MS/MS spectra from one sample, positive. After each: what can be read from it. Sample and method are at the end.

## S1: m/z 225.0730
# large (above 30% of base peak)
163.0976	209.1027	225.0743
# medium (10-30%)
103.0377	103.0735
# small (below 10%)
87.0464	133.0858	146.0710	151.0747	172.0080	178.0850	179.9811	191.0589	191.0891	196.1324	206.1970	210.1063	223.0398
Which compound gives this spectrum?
Tentative composition C9H14NaO5+. This ion alone may not settle the call. Some main peaks are unassigned, so the spectrum may be mixed. tR 0.9 min.

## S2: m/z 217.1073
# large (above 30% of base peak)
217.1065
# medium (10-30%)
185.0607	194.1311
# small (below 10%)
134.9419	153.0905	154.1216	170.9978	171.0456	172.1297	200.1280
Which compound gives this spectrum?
Tentative composition C10H17O5+. This ion alone may not settle the call. tR 1.8 min.

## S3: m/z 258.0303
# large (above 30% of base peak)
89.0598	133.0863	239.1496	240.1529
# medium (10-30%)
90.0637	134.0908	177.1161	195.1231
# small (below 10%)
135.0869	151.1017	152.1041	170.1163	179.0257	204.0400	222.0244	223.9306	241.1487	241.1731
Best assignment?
Unknown. tR 1.8 min.

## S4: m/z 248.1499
# large (above 30% of base peak)
86.0608 [C4H8NO+]	248.1499 [C11H22NO5+ precursor]
# medium (10-30%)
87.0436 [C4H7O2+]	104.0723	112.0395 [C5H6NO2+]	212.1316	230.1310
# small (below 10%)
84.0419	104.0467	109.0637	124.0848	127.0777	130.0513	133.0515	194.1254	203.0968	216.1044	218.0647
Identity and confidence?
C11H22NO5+; most likely C11H21NO5 as [M+H]+. No structure assigned. Likely class: Carboxylic acids and derivatives. Confidence 0.81. tR 2.2 min.

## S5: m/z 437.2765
# large (above 30% of base peak)
89.0602	133.0870	177.1120	221.1379
# medium (10-30%)
87.0441 [C4H7O2+]	102.0677	124.0808	155.0984	188.1019	199.1254	243.1547	265.1673	309.1884	327.2039 [C15H27N4O4+]
# small (below 10%)
103.0377	144.0793	175.0977	428.2693
What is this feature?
Tentative composition C22H37N4O5+. This ion alone may not settle the call. Confidence 0.61. tR 3.3 min.

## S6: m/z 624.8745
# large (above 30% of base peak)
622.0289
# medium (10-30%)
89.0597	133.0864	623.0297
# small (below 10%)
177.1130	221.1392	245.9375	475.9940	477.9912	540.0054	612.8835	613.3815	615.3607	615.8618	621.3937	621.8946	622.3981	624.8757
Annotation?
By mass alone: 89.0597 C4H9O2+. tR 3.6 min.

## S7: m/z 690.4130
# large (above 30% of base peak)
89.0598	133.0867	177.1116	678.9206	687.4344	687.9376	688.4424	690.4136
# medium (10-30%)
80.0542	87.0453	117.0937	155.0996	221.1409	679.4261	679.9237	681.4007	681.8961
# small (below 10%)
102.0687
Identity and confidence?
By mass alone: 89.0598 C4H9O2+. Commonly read as 89.0598 (polyethylene glycol unit), though other structures fit. tR 3.7 min.

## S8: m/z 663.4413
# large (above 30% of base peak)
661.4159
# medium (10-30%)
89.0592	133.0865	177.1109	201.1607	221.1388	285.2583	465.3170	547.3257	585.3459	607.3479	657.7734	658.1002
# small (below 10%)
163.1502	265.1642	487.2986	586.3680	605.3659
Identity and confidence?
No annotation. tR 6.8 min.

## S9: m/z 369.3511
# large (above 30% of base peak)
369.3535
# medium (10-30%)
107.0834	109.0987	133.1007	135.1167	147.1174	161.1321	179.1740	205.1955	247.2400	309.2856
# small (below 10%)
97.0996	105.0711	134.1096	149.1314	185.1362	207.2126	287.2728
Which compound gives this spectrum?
Tentative composition C27H45+. This scan alone may not settle the call. tR 7.7 min.

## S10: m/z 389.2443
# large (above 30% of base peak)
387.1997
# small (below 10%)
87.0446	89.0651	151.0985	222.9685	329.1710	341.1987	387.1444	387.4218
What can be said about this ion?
By mass alone: 151.0985 C7H11N4+, 87.0446 C4H7O2+. tR 10.2 min.

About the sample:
Species: Homo sapiens
Mass spectrometer: maXis impact HD
Method: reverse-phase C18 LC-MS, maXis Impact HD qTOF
Material: stool (fecal swab)
Extract: 90% ethanol-water
Title: American Gut Phase 1 - Metabolomics
